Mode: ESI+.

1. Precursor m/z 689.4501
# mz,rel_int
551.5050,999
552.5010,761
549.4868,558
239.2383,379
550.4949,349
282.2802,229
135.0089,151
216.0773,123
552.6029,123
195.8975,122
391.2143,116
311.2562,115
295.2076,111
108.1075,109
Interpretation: No confident match or formula. Elutes at 7.9 min.

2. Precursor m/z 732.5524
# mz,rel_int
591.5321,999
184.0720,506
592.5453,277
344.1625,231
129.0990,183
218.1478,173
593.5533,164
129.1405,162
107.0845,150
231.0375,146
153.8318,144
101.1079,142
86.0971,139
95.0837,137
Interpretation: Composition C40H79NO8P+; not identified further. Elutes at 8.0 min.

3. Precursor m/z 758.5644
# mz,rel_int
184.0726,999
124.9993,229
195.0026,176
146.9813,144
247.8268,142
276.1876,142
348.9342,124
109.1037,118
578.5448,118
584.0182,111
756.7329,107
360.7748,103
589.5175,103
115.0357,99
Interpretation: Ion C42H81NO8P+, likely [M+H]+ of C42H80NO8P; structure open. Elutes at 8.8 min.
Peak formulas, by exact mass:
589.5175 C38H69O4+
184.0726 C5H15NO4P+
124.9993 C2H6O4P+

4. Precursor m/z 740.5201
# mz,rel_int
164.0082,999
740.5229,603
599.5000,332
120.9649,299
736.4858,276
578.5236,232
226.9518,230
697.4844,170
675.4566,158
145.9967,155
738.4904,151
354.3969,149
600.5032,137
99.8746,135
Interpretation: Tentatively the lipid PE 34:1 (C39H76NO8P, [M+Na]+). Elutes at 12.7 min.
Peak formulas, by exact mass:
740.5229 C39H76NNaO8P+ (precursor)
599.5000 C37H68NaO4+
164.0082 C2H8NNaO4P+
145.9967 C2H6NNaO3P+

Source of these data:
Source given for the study: Homo sapiens
Mass spectrometer: maXis
Preparation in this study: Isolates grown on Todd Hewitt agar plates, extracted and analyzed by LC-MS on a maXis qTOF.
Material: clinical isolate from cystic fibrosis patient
Medium: Todd Hewitt agar
Title: CF Strains Todd Hewitt Agar
